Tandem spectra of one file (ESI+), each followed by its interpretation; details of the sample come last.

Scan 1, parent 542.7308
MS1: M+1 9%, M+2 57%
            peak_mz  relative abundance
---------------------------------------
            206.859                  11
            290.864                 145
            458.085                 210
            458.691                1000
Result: Reads as inorganic or metal-containing ion. Eluted at 683 s. Collision energy 35.

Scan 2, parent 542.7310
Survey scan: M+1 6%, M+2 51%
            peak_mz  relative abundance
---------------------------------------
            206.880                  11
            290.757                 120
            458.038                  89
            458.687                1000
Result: Reads as inorganic or metal-containing ion. Eluted at 683 s. Collision energy 35.

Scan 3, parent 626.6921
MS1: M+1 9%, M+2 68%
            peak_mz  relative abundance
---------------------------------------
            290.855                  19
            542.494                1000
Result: Reads as inorganic or metal-containing ion. Eluted at 684 s. Collision energy 35.

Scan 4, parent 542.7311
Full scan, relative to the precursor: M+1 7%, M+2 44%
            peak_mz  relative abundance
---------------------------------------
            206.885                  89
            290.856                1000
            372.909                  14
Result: Reads as inorganic or metal-containing ion. A better scan would help confirm this. Eluted at 685 s. Collision energy 35.

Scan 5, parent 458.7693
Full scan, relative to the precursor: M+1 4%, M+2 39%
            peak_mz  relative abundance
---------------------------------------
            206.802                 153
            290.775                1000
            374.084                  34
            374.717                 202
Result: Reads as inorganic or metal-containing ion. Eluted at 685 s. Collision energy 35.

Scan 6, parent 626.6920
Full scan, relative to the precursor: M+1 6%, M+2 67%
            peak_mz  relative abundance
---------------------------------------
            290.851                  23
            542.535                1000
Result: Reads as inorganic or metal-containing ion. A better scan would help confirm this. Eluted at 687 s. Collision energy 35.

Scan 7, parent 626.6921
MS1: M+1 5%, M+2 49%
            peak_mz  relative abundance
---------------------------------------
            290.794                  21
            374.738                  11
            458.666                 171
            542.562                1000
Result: Reads as inorganic or metal-containing ion. Eluted at 688 s. Collision energy 35.

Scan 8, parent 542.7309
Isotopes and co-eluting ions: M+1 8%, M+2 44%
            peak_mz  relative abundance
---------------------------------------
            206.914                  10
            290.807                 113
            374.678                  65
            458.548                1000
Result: Reads as inorganic or metal-containing ion. Eluted at 689 s. Collision energy 35.

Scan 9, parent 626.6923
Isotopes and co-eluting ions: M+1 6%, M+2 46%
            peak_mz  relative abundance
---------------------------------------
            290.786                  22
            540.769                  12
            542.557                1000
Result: Reads as inorganic or metal-containing ion. A better scan would help confirm this. Eluted at 689 s. Collision energy 35.

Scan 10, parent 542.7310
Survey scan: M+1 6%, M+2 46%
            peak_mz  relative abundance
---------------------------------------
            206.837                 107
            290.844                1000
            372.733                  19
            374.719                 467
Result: Reads as inorganic or metal-containing ion. Eluted at 690 s. Collision energy 35.

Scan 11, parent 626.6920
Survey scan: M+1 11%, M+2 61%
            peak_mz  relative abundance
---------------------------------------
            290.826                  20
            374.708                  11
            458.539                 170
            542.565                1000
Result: Reads as inorganic or metal-containing ion. Eluted at 690 s. Collision energy 35.

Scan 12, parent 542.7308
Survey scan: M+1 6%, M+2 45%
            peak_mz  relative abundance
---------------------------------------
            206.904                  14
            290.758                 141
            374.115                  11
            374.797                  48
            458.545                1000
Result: Reads as inorganic or metal-containing ion. Eluted at 691 s. Collision energy 35.

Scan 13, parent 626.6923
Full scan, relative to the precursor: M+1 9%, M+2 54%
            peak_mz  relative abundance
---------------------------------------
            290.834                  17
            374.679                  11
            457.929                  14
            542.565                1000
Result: Reads as inorganic or metal-containing ion. Eluted at 692 s. Collision energy 35.

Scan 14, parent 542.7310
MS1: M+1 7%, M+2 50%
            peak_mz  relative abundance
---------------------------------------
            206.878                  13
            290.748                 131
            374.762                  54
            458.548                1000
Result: Reads as inorganic or metal-containing ion. Eluted at 693 s. Collision energy 35.

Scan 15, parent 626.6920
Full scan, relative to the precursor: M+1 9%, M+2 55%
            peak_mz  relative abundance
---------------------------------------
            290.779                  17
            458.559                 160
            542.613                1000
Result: Reads as inorganic or metal-containing ion. A better scan would help confirm this. Eluted at 695 s. Collision energy 35.

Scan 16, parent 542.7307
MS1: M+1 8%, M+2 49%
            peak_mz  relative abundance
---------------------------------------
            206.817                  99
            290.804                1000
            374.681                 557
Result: Reads as inorganic or metal-containing ion. A better scan would help confirm this. Eluted at 696 s. Collision energy 35.

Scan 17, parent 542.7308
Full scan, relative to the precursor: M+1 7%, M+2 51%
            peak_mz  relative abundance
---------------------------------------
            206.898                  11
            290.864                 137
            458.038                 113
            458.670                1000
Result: Reads as inorganic or metal-containing ion. Eluted at 698 s. Collision energy 35.

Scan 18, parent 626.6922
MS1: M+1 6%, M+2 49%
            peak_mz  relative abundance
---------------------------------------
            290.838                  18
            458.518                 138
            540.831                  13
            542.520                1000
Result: Reads as inorganic or metal-containing ion. Eluted at 698 s. Collision energy 35.

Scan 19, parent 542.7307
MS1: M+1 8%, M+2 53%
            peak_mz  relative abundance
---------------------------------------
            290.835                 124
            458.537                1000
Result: Reads as inorganic or metal-containing ion. A better scan would help confirm this. Eluted at 699 s. Collision energy 35.

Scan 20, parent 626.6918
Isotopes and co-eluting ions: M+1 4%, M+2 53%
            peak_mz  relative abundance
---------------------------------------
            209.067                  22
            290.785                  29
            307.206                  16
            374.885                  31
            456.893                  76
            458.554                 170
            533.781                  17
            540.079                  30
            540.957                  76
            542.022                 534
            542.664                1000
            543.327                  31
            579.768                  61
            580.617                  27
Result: Reads as inorganic or metal-containing ion. Eluted at 700 s. Collision energy 35.

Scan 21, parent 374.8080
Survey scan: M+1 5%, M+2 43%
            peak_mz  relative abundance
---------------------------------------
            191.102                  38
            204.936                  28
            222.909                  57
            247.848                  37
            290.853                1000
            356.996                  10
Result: Reads as inorganic or metal-containing ion. Eluted at 701 s. Collision energy 35.

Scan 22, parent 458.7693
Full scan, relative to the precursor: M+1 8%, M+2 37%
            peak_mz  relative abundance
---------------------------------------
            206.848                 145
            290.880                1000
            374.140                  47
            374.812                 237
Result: Reads as inorganic or metal-containing ion. Eluted at 701 s. Collision energy 35.

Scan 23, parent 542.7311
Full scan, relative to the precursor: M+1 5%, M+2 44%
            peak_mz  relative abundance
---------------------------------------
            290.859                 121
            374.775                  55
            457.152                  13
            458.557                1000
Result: Reads as inorganic or metal-containing ion. Eluted at 701 s. Collision energy 35.

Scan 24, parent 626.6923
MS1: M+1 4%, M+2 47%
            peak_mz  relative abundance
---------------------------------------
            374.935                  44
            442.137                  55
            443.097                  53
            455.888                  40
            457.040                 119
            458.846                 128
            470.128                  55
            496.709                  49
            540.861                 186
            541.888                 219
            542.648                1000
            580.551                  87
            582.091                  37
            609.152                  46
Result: Reads as inorganic or metal-containing ion. Eluted at 701 s. Collision energy 35.

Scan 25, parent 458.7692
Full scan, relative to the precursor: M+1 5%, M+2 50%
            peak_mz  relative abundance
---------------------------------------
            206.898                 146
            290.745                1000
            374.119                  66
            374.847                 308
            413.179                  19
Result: Reads as inorganic or metal-containing ion. Eluted at 702 s. Collision energy 35.

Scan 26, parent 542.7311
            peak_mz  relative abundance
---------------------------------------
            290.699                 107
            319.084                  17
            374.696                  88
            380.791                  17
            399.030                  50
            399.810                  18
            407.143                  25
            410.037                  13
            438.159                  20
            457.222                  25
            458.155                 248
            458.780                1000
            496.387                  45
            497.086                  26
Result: Reads as inorganic or metal-containing ion. A better scan would help confirm this. Eluted at 703 s. Collision energy 35.

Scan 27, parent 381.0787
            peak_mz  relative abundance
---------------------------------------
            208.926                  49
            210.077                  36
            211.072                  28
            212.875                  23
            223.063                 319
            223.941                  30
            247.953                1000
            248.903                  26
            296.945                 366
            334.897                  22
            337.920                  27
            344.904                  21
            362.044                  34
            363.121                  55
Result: Reads as inorganic or metal-containing ion. Eluted at 704 s. Collision energy 35.

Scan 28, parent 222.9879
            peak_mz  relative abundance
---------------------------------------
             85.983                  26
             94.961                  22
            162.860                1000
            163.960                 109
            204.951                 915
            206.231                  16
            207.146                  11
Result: Tentative composition C7H5ClN2NaO3+. Some main peaks are unassigned, so the spectrum may be mixed. Eluted at 707 s. Collision energy 35.

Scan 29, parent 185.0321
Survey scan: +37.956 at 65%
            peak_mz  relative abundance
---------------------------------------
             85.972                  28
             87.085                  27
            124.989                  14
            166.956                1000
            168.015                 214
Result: Reads as inorganic or metal-containing ion. Eluted at 709 s. Collision energy 35.

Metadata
Listed for the study as a whole: Petroselinum crispum, blank sample
Acquired on: LTQ-FT (Thermo Fisher Scientific)
Sample: treatment: cultivation shelf grown; cultivar: Paramount; tissue: shoot; organism: Petroselinum crispum
Project: LC-MS analysis of parsley
